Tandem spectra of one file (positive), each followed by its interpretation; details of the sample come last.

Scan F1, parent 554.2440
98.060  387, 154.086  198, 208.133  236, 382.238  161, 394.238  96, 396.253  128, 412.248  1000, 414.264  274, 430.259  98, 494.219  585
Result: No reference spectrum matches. Tentative formulas, best first: C27H40NO9S+, score 0.19. Fragments with one fitting formula: 154.086 C8H12NO2+, 98.060 C5H8NO+. RT 6.8 min.

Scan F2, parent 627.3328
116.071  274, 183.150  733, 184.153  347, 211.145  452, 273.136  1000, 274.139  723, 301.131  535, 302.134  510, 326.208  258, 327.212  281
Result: Likely formula C31H43N7O7 ([M+H]+, ion C31H44N7O7+). What was isolated is the M+1 isotope of that ion. RT 7.0 min.

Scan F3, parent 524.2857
98.060  1000 C5H8NO+, 110.096  186 C7H12N+, 128.107  252 C7H14NO+, 154.086  729 C8H12NO2+, 208.133  212 C12H18NO2+, 268.156  278, 318.208  189, 428.245  182, 446.256  690, 464.265  462 C25H38NO7+ (C2H4O2 lost)
Result: Likely formula C27H41NO9 ([M+H]+, ion C27H42NO9+). RT 6.8 min.
Chance of each structure: CC(=O)OC(C)C=CC(=O)NC1CC(C)C(CC=C(C)C=CC2OC(C)(O)C(O)C3(CO3)C2O)OC1C as [M+H]+ (18%); CC(=O)OC(C)C=CC(=O)NC1CC(C)C(CC=C(C)C=CC2OC(C)(O)C(O)C(O)(CO)C2O)OC1C as [M+H-H2O]+ (9%); not listed (73%)

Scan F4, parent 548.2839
340.188  134 C19H27NNaO3+, 354.204  259 C20H29NNaO3+, 400.210  147 C21H31NNaO5+, 412.210  96 C22H31NNaO5+, 414.225  105 C22H33NNaO5+, 448.270  99 C25H38NO6+, 470.251  691 C25H37NNaO6+ (C2H6O3 lost), 488.261  606 C25H39NNaO7+ (C2H4O2 lost), 530.272  397 C27H41NNaO8+ (H2O lost), 548.283  1000 C27H43NNaO9+ precursor
Result: [M+Na]+ of C27H43NO9; a weak lead is Spliceostatin H, CC(=O)OC(C)C=CC(=O)NC1CC(C)C(CC=C(C)C=CC2OC(C)(O)CC(O)(CO)C2O)OC1C or something close to it. RT 6.8 min.
Chance of each structure for C27H43NO9 [M+Na]+: Spliceostatin H, CC(=O)OC(C)C=CC(=O)NC1CC(C)C(CC=C(C)C=CC2OC(C)(O)CC(O)(CO)C2O)OC1C (16%); not listed (84%)

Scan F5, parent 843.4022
122.991  27, 223.118  30 C9H19O6+, 527.292  43, 599.289  53, 603.326  100, 670.140  39, 771.418  351, 808.249  41, 815.419  43, 843.405  1000 C41H56N8NaO10+ precursor
Result: Likely formula C41H56N8O10 ([M+Na]+, ion C41H56N8NaO10+). This ion alone may not settle the call. RT 6.6 min.

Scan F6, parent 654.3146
84.080  302 C5H10N+, 88.075  184 C4H10NO+, 126.031  160 C6H6O3+•, 152.107  352 C9H14NO+, 221.092  352 C11H13N2O3+, 287.102  180 C15H15N2O4+, 322.176  148 C16H24N3O4+, 367.198  206, 372.192  393 C20H26N3O4+, 503.213  1000 C24H31N4O8+
Result: Likely formula C33H43N5O9 ([M+H]+, ion C33H44N5O9+). RT 6.9 min.

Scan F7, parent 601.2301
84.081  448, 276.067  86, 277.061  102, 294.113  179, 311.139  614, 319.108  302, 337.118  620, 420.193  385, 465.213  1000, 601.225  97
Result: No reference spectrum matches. Tentative formulas, best first: C32H33N4O8+, score 0.09. Fragments with one fitting formula: 84.081 C5H10N+. Often a marker: 84.081 (lysine or pipecolate immonium); isomers are possible. RT 7.0 min.

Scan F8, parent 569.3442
98.060  521 C5H8NO+, 154.086  439 C8H12NO2+, 208.133  149 C12H18NO2+, 268.155  228 C14H22NO4+, 318.207  270 C19H28NO3+, 410.233  155, 428.243  309, 446.254  1000, 464.264  433 C25H38NO7+, 506.274  114 C27H40NO8+ (C2H9NO lost)
Result: Likely formula C29H45NO9 ([M+NH4]+, ion C29H49N2O9+). RT 6.9 min.

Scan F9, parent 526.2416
98.060  187 C5H8NO+, 110.096  68 C7H12N+, 154.086  114 C8H12NO2+, 208.134  137 C12H18NO2+, 396.180  170, 444.240  103, 448.203  64, 448.266  68, 466.223  613 C27H32NO6+ (H5NaO2 lost), 526.243  1000 C27H37NNaO8+ precursor
Result: Likely formula C27H37NO8 ([M+Na]+, ion C27H37NNaO8+). RT 6.9 min.

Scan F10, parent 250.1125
69.070  399 C5H9+, 86.096  48 C5H12N+, 134.046  181 C5H4N5+, 152.057  22, 165.023  74 C6H5N4S+ (C5H11N lost), 182.050  1000 C6H8N5S+ (C5H8 lost), 194.050  88 C7H8N5S+ (C4H8 lost), 250.113  67 C11H16N5S+ precursor
Result: Tentatively N-(3-methylbut-2-enyl)-2-methylsulfanyl-7H-purin-6-amine, CSc1nc(NCC=C(C)C)c2[nH]cnc2n1 (C11H15N5S, [M+H]+). RT 6.9 min.
Chance of each structure for C11H15N5S [M+H]+: N-(3-methylbut-2-enyl)-2-methylsulfanyl-7H-purin-6-amine, CSc1nc(NCC=C(C)C)c2[nH]cnc2n1 (51%); not listed (49%)

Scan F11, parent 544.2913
98.060  588 C5H8NO+, 110.096  123 C7H12N+, 154.086  256 C8H12NO2+, 163.076  114 C10H11O2+, 185.096  132 C13H13O+, 208.134  240 C12H18NO2+, 411.242  216, 412.250  281, 466.261  104, 484.270  1000 C28H38NO6+ (C2H4O2 lost)
Result: Tentative composition C30H42NO8+. RT 7.1 min.

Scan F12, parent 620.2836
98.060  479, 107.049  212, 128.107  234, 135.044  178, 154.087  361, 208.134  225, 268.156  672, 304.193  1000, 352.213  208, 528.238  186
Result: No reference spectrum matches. Formula: undetermined. Fragments with one fitting formula: 154.087 C8H12NO2+, 128.107 C7H14NO+, 107.049 C7H7O+, 98.060 C5H8NO+. RT 6.9 min.

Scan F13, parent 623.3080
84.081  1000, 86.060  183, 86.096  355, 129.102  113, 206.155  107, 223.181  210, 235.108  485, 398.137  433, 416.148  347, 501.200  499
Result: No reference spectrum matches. Formula: undetermined. Fragments with one fitting formula: 129.102 C6H13N2O+, 86.096 C5H12N+, 86.060 C4H8NO+, 84.081 C5H10N+. Often a marker: 86.096 (leucine or isoleucine immonium), 84.081 (lysine or pipecolate immonium); isomers are possible. RT 6.7 min.

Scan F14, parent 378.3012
81.070  194 C6H9+, 91.054  691 C7H7+, 98.060  1000 C5H8NO+, 105.070  105 C8H9+, 145.101  285 C11H13+, 154.087  114 C8H12NO2+, 159.117  192 C12H15+, 208.135  150, 318.208  803, 378.302  251 C23H40NO3+ precursor
Result: Tentative composition C23H40NO3+. RT 6.6 min.

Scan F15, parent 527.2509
84.081  856 C5H10N+, 129.102  154 C6H13N2O+, 194.081  1000 C10H12NO3+, 263.140  191 C14H19N2O3+, 277.156  338 C15H21N2O3+, 304.167  102, 391.236  149, 440.183  188, 458.194  121 C26H26N4O4+•, 527.258  158
Result: Tentative composition C27H35N4O7+. RT 6.7 min.

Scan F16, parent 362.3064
72.081  40, 81.070  31, 84.081  80 C5H10N+, 91.054  1000 C7H7+, 137.024  44, 147.117  27, 252.234  29, 254.248  186 C16H32NO+, 270.244  239, 362.307  358 C23H40NO2+ precursor
Result: Likely C[N+](C)(CCCCCCCCCCCCCC(=O)O)Cc1ccccc1 or a close isomer (C23H40NO2, [M]+). RT 6.8 min.
Chance of each structure for C23H40NO2 [M]+: C[N+](C)(CCCCCCCCCCCCCC(=O)O)Cc1ccccc1 (79%); not listed (21%)

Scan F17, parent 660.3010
345.190  34, 355.174  45, 371.169  79, 372.177  102, 373.185  1000, 507.183  34, 508.192  105 C24H29N4NaO7+•, 509.200  230 C24H30N4NaO7+, 524.283  553 C26H39N5NaO5+, 660.300  440 C33H43N5NaO8+ precursor
Result: Likely formula C33H43N5O8 ([M+Na]+, ion C33H43N5NaO8+). This ion alone may not settle the call. RT 6.7 min.

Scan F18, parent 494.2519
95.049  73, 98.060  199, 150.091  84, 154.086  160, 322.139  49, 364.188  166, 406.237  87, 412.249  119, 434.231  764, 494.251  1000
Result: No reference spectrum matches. Formula: undetermined. Fragments with one fitting formula: 154.086 C8H12NO2+, 150.091 C9H12NO+, 95.049 C6H7O+. RT 7.0 min.

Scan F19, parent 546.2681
98.060  164 C5H8NO+, 340.190  248, 341.193  144 C16H30NaO6+, 342.197  204 C25H26O+•, 354.205  186, 400.211  148 C23H30NO5+, 410.224  271, 470.250  742 C25H37NNaO6+ (C2H4O3 lost), 488.259  1000, 530.274  342
Result: Likely formula C27H41NO9 ([M+Na]+, ion C27H41NNaO9+). Class: Fatty Acyls. RT 6.9 min.

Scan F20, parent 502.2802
95.049  140 C6H7O+, 98.060  1000 C5H8NO+, 99.044  207 C5H7O2+, 110.096  217 C7H12N+, 128.107  292 C7H14NO+, 145.102  157 C11H13+, 154.086  583 C8H12NO2+, 268.155  238, 327.197  165, 442.262  697
Result: [M+H-H2O]+ of C28H41NO8; a weak lead is CC(=O)OC(C)C=CC(=O)NC1CC(C)C(CC=C(C)C=CC2OC(CC=O)CC3(CO3)C2O)OC1C or something close to it. RT 6.9 min.
Chance of each structure for C28H41NO8 [M+H-H2O]+: Thailanstatin D, CC(=O)OC(C)C=CC(=O)NC1CC(C)C(CC=C(C)C=CC2CC3(CO3)CC(CC(=O)O)O2)OC1C (19%); CC(=O)OC(C)C=CC(=O)NC1CC(C)C(CC=C(C)C=CC2OC(CC=O)CC3(CO3)C2O)OC1C (7%); Spliceostatin D, C=C1CC(CC(=O)O)OC(C=CC(C)=CCC2OC(C)C(NC(=O)C=CC(C)OC(C)=O)CC2C)C1O (6%); not listed (68%)

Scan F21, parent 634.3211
84.081  1000 C5H10N+, 98.060  202 C5H8NO+, 152.107  311 C9H14NO+, 235.108  282 C15H16NaO+, 252.160  221, 286.109  304, 303.136  484, 386.210  236 C23H30O5+•, 413.221  357, 485.205  763
Result: Likely formula C31H49NO11 ([M+Na]+, ion C31H49NNaO11+). This scan alone may not settle the call. RT 6.6 min.

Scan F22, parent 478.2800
98.060  519 C5H8NO+, 107.085  102 C8H11+, 127.039  85 C6H7O3+, 150.091  98 C9H12NO+, 154.086  241 C8H12NO2+, 159.117  86 C12H15+, 180.138  99 C11H18NO+, 208.133  290 C12H18NO2+, 316.227  240 C20H30NO2+, 478.280  1000 C26H40NO7+ precursor
Result: Likely formula C26H39NO7 ([M+H]+, ion C26H40NO7+). RT 6.9 min.
Chance of each structure: CC(=O)OC(C)C=CC(=O)NC1CC(C)C(CC=C(C)C=CC2OCCC3(CO3)C2O)OC1C as [M+H]+ (43%); CC(=CCC1OC(C)C(NC(=O)C=CC(C)O)CC1C)CCC1OC(CC(=O)O)CC2(CO2)C1O as [M+H-H2O]+ (4%); not listed (53%)

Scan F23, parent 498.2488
97.065  156 C6H9O+, 98.060  936 C5H8NO+, 99.044  287 C5H7O2+, 105.033  226 C7H5O+, 128.107  182 C7H14NO+, 145.101  181 C11H13+, 154.086  1000 C8H12NO2+, 229.087  151 C14H13O3+, 394.240  155, 438.230  201
Result: Tentative composition C28H36NO7+. RT 7.1 min.

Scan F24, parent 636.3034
84.081  1000 C5H10N+, 85.084  173, 303.136  300 C19H17N3O+•, 304.139  265 C13H22NO7+, 387.213  233 C18H31N2O7+, 413.222  191 C27H29N2O2+, 414.224  316 C19H32N3O7+, 459.246  204 C20H35N4O8+, 550.241  228 C29H34N4O7+•, 595.262  200 C30H37N5O8+•
Result: Tentative composition C33H42N5O8+. This ion alone may not settle the call. RT 6.9 min.

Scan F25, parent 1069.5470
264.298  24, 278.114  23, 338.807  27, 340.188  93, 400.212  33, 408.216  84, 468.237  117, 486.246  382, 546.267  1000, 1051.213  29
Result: Composition C54H82N2NaO18+; not identified further. This ion alone may not settle the call. Some main peaks are unassigned, so the spectrum may be mixed. RT 6.9 min.

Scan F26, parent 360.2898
70.065  67 C4H8N+, 78.885  45, 91.054  1000 C7H7+, 115.117  47, 125.096  42 C8H13O+, 209.129  55, 268.228  302, 323.039  50, 360.291  344 C23H38NO2+ precursor
Result: Likely formula C23H38NO2 ([M]+, ion C23H38NO2+). RT 7.0 min.

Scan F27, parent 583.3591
98.060  400 C5H8NO+, 154.086  315 C8H12NO2+, 268.155  238 C14H22NO4+, 316.228  795 C20H30NO2+, 318.207  298 C19H28NO3+, 376.249  204 C22H34NO4+, 398.270  190, 442.260  198, 460.270  312, 478.280  1000 C26H40NO7+
Result: Likely formula C30H47NO9 ([M+NH4]+, ion C30H51N2O9+). RT 6.9 min.

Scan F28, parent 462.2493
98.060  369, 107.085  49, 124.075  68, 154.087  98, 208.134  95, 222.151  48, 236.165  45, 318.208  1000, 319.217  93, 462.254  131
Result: Composition C25H36NO7+; not identified further. RT 7.0 min.

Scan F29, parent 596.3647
87.044  116 C4H7O2+, 89.060  671 C4H9O2+ from *CCOCCO, 91.054  50 C7H7+, 93.070  152 C7H9+, 121.065  1000 C8H9O+ from *CCOc1ccccc1, 133.086  368 C6H13O3+ from *CCOCCOCCO, 147.081  90 C10H11O+, 165.091  448 C10H13O2+ from *CCOCCOc1ccccc1, 177.113  71 C8H17O4+ from *CCOCCOCCOCCO, 209.118  112 C12H17O3+ from *CCOCCOCCOc1ccccc1
Result: [M+NH4]+ of C28H50O12, probably OCCOCCOCCOCCOCCOCCOCCOCCOCCOCCOCCOc1ccccc1. Class: Phenol ethers. RT 6.9 min.
Chance of each structure for C28H50O12 [M+NH4]+: OCCOCCOCCOCCOCCOCCOCCOCCOCCOCCOCCOc1ccccc1 (76%); not listed (24%)

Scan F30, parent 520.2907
98.060  877 C5H8NO+, 99.044  142 C5H7O2+, 110.096  161 C7H12N+, 128.107  189 C7H14NO+, 154.086  432 C8H12NO2+, 208.134  146 C12H18NO2+, 268.155  162 C14H22NO4+, 318.207  363 C19H28NO3+, 442.260  168 C26H36NO5+ (C2H6O3 lost), 460.270  1000 C26H38NO6+ (C2H4O2 lost)
Result: [M+H]+ of C28H41NO8; a weak lead is CC(=O)OC(C)C=CC(=O)NC1CC(C)C(CC=C(C)C=CC2OC(CC=O)CC3(CO3)C2O)OC1C or something close to it. RT 6.9 min.
Chance of each structure: Thailanstatin D, CC(=O)OC(C)C=CC(=O)NC1CC(C)C(CC=C(C)C=CC2CC3(CO3)CC(CC(=O)O)O2)OC1C as [M+H]+ (20%); CC(=O)OC(C)C=CC(=O)NC1CC(C)C(CC=C(C)C=CC2OC(CC(=O)O)CC(CO)C2O)OC1C as [M+H-H2O]+ (4%); CC(=O)OC(C)C=CC(=O)NC1CC(C)C(CC=C(C)C=CC2OC(CC=O)CC3(CO3)C2O)OC1C as [M+H]+ (4%); not listed (72%)

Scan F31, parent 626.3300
116.071  184 C5H10NO2+, 183.149  733 C10H19N2O+, 206.056  133 C9H8N3O3+, 211.144  492 C11H19N2O2+, 229.155  42 C11H21N2O3+, 273.135  1000 C14H17N4O2+, 301.130  604 C15H17N4O3+, 326.207  297 C16H28N3O4+, 398.182  231 C20H24N5O4+, 511.264  28
Result: Likely formula C31H43N7O7 ([M+H]+, ion C31H44N7O7+). RT 7.0 min.

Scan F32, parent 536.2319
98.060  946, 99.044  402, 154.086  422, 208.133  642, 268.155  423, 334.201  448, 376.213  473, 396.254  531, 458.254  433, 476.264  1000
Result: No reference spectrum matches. Tentative formulas, best first: C27H38NO8S+, score 0.66. Assuming C27H38NO8S+: assigned ions: 476.264 C26H38NO7+, 458.254 C26H36NO6+, 396.254 C25H34NO3+, 376.213 C21H30NO5+, 334.201 C19H28NO4+, 268.155 C14H22NO4+, 208.133 C12H18NO2+, 154.086 C8H12NO2+, 99.044 C5H7O2+, 98.060 C5H8NO+. RT 7.0 min.

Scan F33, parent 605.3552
86.060  633 C4H8NO+, 86.096  233 C5H12N+, 169.097  369 C8H13N2O2+, 208.133  138 C12H18NO2+, 210.149  588 C12H20NO2+, 211.152  340, 294.189  135, 311.197  1000 C16H27N2O4+, 312.200  926, 334.163  223
Result: Tentative composition C31H49N4O8+. RT 6.9 min.

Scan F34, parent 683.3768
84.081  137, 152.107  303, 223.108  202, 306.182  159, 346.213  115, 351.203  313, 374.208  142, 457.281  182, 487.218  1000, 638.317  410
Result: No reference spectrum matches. Formula: undetermined. Losses from the precursor: C2H7N to 638.317. Fragments with one fitting formula: 152.107 C9H14NO+, 84.081 C5H10N+. RT 6.7 min.

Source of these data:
Source: Burkholderia
Mass spectrometer: Orbitrap ID-X
Sample: method: Orbitrap ID-X LC-MS/MS; extract: butanol; medium: M9
Data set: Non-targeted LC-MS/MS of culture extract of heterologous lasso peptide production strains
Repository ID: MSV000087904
